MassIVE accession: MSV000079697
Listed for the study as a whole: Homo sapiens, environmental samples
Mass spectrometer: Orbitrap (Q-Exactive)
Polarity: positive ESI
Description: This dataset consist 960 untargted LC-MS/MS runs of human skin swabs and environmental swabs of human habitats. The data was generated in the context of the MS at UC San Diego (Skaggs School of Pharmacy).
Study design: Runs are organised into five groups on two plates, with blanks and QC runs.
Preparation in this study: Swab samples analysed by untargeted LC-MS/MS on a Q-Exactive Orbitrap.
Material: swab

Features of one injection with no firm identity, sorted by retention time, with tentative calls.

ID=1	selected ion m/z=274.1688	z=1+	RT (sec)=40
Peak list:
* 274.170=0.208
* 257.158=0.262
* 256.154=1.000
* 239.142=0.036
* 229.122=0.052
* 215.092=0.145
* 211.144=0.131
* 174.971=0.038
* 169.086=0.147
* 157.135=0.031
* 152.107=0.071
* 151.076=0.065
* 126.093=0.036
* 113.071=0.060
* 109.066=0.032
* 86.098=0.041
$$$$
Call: Fragments with one fitting formula: 152.107 C9H14NO+, 113.071 C5H9N2O+.

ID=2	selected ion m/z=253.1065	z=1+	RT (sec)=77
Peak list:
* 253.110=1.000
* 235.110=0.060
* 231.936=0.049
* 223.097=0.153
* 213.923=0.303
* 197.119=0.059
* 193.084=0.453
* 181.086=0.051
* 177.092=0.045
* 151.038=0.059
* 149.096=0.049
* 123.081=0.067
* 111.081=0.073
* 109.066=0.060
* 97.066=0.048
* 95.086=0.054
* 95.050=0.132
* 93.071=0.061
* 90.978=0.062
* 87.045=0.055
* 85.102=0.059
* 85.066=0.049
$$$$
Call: Neutral losses: CH2O to 223.097. Fragments with one fitting formula: 149.096 C10H13O+.

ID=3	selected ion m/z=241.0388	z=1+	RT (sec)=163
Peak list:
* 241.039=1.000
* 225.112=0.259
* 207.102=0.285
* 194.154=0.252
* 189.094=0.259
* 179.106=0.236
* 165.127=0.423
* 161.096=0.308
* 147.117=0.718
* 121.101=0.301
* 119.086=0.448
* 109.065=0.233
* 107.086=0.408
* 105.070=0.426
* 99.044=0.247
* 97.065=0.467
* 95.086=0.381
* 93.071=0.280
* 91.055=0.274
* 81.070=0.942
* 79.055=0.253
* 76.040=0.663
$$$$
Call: Composition C12H11NaO2P+; not identified further. Another ion of the same compound would help confirm this.

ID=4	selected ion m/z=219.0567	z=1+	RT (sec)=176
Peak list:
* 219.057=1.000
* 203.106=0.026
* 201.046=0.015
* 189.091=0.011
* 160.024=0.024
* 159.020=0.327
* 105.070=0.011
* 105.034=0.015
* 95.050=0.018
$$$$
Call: Composition C12H12O2P+; not identified further.

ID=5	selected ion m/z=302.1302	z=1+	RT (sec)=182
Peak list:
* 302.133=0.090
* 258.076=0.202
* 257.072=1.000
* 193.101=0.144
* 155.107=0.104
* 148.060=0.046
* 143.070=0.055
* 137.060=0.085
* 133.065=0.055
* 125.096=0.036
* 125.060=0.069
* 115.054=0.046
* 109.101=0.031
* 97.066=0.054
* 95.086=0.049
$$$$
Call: Neutral losses: C2H7N to 257.072. Tentative formulas, best first: C17H21NO2P+, score 0.42.

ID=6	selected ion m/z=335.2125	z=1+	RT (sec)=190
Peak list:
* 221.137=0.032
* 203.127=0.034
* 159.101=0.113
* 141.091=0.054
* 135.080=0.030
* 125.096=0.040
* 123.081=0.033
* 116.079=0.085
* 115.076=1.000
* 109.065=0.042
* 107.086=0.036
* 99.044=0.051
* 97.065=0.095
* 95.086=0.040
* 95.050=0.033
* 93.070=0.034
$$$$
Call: Fragments with one fitting formula: 115.076 C6H11O2+, 99.044 C5H7O2+, 97.065 C6H9O+.

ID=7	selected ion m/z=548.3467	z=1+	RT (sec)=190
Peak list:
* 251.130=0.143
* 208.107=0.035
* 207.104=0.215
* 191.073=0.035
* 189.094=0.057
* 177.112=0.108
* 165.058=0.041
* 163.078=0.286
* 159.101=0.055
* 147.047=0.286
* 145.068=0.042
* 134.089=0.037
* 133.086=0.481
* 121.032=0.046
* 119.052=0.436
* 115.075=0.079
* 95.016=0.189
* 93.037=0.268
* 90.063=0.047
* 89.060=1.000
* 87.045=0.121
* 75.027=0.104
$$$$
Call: Fragments with one fitting formula: 159.101 C8H15O3+, 133.086 C6H13O3+, 115.075 C6H11O2+, 89.060 C4H9O2+, 87.045 C4H7O2+. Commonly read as 133.086 (polyethylene glycol unit), 89.060 (polyethylene glycol unit), though other structures fit.

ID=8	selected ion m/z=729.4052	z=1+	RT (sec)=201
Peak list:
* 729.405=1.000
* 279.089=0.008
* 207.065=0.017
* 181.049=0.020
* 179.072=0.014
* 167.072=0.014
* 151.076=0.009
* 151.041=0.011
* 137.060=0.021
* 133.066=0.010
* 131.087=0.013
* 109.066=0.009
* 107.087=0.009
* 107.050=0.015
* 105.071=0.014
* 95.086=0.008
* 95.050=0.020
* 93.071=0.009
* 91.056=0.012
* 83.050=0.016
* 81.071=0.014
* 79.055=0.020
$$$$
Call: Fragments with one fitting formula: 95.086 C7H11+, 95.050 C6H7O+, 83.050 C5H7O+, 79.055 C6H7+.

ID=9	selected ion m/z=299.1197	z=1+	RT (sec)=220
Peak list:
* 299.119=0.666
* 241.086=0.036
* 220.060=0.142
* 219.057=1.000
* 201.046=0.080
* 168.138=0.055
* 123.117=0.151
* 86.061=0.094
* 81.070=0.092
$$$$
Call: Fragments with one fitting formula: 86.061 C4H8NO+, 81.070 C6H9+. Tentative formulas, best first: C18H20O2P+, score 0.39; C19H20ClO+, score 0.20.

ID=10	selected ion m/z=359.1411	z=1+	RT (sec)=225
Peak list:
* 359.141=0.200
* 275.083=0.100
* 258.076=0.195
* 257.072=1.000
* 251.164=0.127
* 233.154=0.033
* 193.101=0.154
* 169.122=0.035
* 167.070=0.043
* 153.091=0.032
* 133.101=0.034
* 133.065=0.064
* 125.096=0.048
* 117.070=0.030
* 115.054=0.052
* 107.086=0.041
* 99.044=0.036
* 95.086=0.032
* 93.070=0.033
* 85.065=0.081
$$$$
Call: Tentative formulas, best first: C20H24O4P+, score 0.53. Top candidate: [M+H]+ of C20H23O4P. Under C20H24O4P+: fragment formulas: 275.083 C15H16O3P+, 193.101 C15H13+, 133.065 C9H9O+, 115.054 C9H7+, 107.086 C8H11+, 85.065 C5H9O+.

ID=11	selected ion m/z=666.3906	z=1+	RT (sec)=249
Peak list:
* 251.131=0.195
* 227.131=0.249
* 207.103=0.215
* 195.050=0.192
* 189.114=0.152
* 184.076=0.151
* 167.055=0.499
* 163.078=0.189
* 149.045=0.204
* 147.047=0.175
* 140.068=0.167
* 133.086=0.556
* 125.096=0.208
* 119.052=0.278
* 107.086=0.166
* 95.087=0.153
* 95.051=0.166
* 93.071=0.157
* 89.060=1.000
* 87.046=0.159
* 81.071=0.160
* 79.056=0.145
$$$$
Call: Fragments with one fitting formula: 133.086 C6H13O3+, 107.086 C8H11+, 89.060 C4H9O2+. Commonly read as 133.086 (polyethylene glycol unit), 89.060 (polyethylene glycol unit), though other structures fit.

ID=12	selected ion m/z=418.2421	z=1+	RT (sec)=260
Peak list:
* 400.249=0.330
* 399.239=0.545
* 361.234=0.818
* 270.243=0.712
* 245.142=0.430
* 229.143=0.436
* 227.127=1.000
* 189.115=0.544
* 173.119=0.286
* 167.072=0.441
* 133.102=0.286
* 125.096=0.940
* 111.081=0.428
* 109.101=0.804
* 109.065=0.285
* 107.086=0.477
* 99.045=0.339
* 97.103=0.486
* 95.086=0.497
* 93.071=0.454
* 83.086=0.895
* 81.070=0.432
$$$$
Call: Fragments with one fitting formula: 133.102 C10H13+, 111.081 C7H11O+, 109.101 C8H13+, 109.065 C7H9O+, 107.086 C8H11+, 99.045 C5H7O2+, 95.086 C7H11+, 83.086 C6H11+, 81.070 C6H9+. Tentative formulas, best first: C20H36NO8+, score 0.11.

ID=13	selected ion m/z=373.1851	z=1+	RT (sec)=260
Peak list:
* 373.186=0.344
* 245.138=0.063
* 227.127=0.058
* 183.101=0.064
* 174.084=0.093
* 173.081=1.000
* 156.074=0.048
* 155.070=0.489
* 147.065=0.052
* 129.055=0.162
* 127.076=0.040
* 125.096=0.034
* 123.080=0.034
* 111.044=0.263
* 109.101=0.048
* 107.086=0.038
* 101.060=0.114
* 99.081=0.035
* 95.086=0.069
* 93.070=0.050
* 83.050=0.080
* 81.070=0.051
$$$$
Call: Ion C18H29O8+, likely [M+H]+ of C18H28O8; structure open.
Ranked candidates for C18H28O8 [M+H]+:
  O=C1CCCCC(=O)OCCOC(=O)CCCCC(=O)OCCCCO1 (in silico) 0.12
  O=C1CCCCC(=O)OCCCCOC(=O)CCC(=O)OCCCCO1 (in silico) 0.03
  other 0.85
Peak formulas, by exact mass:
  81.070: C6H9+
  83.050: C5H7O+
  93.070: C7H9+
  95.086: C7H11+
  101.060: C5H9O2+
  109.101: C8H13+
  111.044: C6H7O2+
  127.076: C7H11O2+
  129.055: C6H9O3+
  147.065: C6H11O4+
  155.070: C8H11O3+
  173.081: C8H13O4+
  183.101: C10H15O3+
  227.127: C12H19O4+
  245.138: C12H21O5+
  373.186: C18H29O8+ (precursor)

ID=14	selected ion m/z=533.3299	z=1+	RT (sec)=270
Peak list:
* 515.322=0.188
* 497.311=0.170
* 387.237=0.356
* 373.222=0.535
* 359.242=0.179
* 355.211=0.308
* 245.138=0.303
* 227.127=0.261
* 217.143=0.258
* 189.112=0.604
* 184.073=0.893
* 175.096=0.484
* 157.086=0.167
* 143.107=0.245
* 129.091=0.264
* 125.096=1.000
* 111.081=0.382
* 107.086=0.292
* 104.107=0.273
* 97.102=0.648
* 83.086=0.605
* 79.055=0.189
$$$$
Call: Fragments with one fitting formula: 157.086 C8H13O3+, 143.107 C8H15O2+, 129.091 C7H13O2+, 111.081 C7H11O+, 107.086 C8H11+, 104.107 C5H14NO+, 97.102 C7H13+, 83.086 C6H11+, 79.055 C6H7+. Commonly read as 104.107 (choline), though other structures fit.

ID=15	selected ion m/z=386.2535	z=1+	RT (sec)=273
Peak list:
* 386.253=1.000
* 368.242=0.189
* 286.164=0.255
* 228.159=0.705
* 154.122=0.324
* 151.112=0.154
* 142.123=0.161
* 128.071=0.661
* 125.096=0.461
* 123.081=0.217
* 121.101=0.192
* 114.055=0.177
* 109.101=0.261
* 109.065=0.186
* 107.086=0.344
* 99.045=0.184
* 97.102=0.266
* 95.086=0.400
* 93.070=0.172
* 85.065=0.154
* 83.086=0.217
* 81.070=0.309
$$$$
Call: Ion C20H36NO6+, likely [M+H]+ of C20H35NO6; structure open. This scan alone may not settle the call.
Peak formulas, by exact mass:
  81.070: C6H9+
  83.086: C6H11+
  85.065: C5H9O+
  93.070: C7H9+
  95.086: C7H11+
  97.102: C7H13+
  99.045: C5H7O2+
  107.086: C8H11+
  109.065: C7H9O+
  109.101: C8H13+
  114.055: C5H8NO2+
  121.101: C9H13+
  128.071: C6H10NO2+
  142.123: C8H16NO+
  151.112: C10H15O+
  154.122: C9H16NO+
  228.159: C12H22NO3+
  286.164: C14H24NO5+
  368.242: C20H34NO5+
  386.253: C20H36NO6+ (precursor)

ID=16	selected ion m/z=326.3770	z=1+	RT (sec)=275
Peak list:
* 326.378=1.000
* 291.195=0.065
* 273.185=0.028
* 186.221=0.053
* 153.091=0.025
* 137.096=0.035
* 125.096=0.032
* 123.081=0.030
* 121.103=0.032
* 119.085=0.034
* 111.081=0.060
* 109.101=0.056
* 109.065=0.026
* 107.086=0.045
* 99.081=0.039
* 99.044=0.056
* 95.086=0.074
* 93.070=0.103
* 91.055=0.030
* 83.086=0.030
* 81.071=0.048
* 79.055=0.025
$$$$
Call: Best ion formula, uncertain: C22H48N+. This scan alone may not settle the call.

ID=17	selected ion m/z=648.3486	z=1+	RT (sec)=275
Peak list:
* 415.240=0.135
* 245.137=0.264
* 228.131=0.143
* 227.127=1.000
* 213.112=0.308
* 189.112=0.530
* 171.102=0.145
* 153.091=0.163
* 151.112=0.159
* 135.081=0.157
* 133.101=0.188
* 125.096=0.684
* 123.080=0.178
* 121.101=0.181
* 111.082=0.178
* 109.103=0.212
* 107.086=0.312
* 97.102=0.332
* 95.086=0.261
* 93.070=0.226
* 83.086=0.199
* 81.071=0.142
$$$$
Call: Fragments with one fitting formula: 171.102 C9H15O3+, 151.112 C10H15O+, 135.081 C9H11O+, 133.101 C10H13+, 121.101 C9H13+, 107.086 C8H11+, 97.102 C7H13+, 95.086 C7H11+, 93.070 C7H9+, 83.086 C6H11+. Tentative formulas, best first: C33H50N3O10+, score 0.09.

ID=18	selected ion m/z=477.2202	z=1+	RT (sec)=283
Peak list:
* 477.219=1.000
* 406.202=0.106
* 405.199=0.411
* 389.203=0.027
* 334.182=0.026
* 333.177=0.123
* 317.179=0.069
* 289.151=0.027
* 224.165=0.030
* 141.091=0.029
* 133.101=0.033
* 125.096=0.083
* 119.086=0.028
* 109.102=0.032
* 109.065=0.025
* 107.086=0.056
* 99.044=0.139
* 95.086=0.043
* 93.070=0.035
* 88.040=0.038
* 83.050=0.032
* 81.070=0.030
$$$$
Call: Fragments with one fitting formula: 141.091 C8H13O2+, 133.101 C10H13+, 119.086 C9H11+, 109.102 C8H13+, 109.065 C7H9O+, 107.086 C8H11+, 99.044 C5H7O2+, 95.086 C7H11+, 93.070 C7H9+, 88.040 C3H6NO2+, 83.050 C5H7O+, 81.070 C6H9+.

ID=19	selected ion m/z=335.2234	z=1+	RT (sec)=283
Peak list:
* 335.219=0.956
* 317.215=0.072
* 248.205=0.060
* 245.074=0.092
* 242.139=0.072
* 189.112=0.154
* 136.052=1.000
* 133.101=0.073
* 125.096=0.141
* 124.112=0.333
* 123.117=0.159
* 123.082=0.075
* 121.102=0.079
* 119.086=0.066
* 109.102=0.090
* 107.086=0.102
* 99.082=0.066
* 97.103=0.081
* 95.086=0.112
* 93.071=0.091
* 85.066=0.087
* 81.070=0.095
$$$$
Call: Fragments with one fitting formula: 133.101 C10H13+, 124.112 C8H14N+, 123.117 C9H15+, 121.102 C9H13+, 119.086 C9H11+, 109.102 C8H13+, 107.086 C8H11+, 95.086 C7H11+, 81.070 C6H9+.

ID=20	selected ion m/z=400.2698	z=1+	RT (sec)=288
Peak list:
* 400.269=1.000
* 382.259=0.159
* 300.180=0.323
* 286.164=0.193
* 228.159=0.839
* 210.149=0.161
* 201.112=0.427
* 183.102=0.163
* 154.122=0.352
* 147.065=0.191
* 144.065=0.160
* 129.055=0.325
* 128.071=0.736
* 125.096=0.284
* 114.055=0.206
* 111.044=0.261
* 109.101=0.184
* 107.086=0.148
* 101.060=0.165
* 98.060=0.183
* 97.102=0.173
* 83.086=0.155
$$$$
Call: Ion C21H38NO6+, likely [M+H]+ of C21H37NO6; structure open. This scan alone may not settle the call.
Peak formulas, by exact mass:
  83.086: C6H11+
  97.102: C7H13+
  98.060: C5H8NO+
  101.060: C5H9O2+
  107.086: C8H11+
  109.101: C8H13+
  111.044: C6H7O2+
  114.055: C5H8NO2+
  128.071: C6H10NO2+
  129.055: C6H9O3+
  144.065: C6H10NO3+
  147.065: C6H11O4+
  154.122: C9H16NO+
  183.102: C10H15O3+
  201.112: C10H17O4+
  210.149: C12H20NO2+
  228.159: C12H22NO3+
  286.164: C14H24NO5+
  300.180: C15H26NO5+
  382.259: C21H36NO5+
  400.269: C21H38NO6+ (precursor)

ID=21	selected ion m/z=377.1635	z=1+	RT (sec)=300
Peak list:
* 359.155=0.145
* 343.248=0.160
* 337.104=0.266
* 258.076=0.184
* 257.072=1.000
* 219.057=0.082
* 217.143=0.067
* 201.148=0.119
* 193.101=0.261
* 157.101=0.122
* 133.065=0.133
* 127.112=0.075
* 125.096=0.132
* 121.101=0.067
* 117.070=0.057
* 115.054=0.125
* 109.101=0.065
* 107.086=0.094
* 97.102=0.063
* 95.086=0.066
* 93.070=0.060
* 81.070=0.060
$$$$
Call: Fragments with one fitting formula: 157.101 C12H13+, 127.112 C8H15O+, 121.101 C9H13+, 117.070 C9H9+, 115.054 C9H7+, 109.101 C8H13+, 107.086 C8H11+, 97.102 C7H13+, 95.086 C7H11+, 93.070 C7H9+, 81.070 C6H9+.

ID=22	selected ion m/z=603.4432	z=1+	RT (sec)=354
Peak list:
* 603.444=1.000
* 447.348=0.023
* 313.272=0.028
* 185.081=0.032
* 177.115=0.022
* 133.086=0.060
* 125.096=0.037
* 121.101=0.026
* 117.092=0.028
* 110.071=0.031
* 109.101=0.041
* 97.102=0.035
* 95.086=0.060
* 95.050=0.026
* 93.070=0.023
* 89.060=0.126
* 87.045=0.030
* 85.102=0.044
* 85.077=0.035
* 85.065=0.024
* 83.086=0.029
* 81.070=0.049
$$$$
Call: Fragments with one fitting formula: 133.086 C6H13O3+, 121.101 C9H13+, 110.071 C5H8N3+, 109.101 C8H13+, 97.102 C7H13+, 95.086 C7H11+, 95.050 C6H7O+, 93.070 C7H9+, 89.060 C4H9O2+, 87.045 C4H7O2+, 85.102 C6H13+, 85.065 C5H9O+, 83.086 C6H11+, 81.070 C6H9+. Commonly read as 133.086 (polyethylene glycol unit), 110.071 (histidine immonium), 89.060 (polyethylene glycol unit), though other structures fit.

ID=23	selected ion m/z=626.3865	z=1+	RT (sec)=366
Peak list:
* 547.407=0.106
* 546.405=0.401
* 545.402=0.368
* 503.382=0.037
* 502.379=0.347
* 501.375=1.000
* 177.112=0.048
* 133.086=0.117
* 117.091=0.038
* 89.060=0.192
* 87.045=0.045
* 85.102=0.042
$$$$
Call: Fragments with one fitting formula: 133.086 C6H13O3+, 89.060 C4H9O2+. Commonly read as 89.060 (polyethylene glycol unit), though other structures fit.

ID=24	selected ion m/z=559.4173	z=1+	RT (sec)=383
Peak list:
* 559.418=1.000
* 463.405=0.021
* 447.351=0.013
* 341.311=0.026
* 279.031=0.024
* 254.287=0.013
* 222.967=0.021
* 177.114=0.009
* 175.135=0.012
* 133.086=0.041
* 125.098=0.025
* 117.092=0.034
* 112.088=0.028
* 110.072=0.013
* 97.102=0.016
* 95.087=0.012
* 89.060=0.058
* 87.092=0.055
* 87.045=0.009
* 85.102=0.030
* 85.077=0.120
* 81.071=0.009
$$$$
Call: Composition C29H60NaO8+; not identified further. Another ion of the same compound would help confirm this.
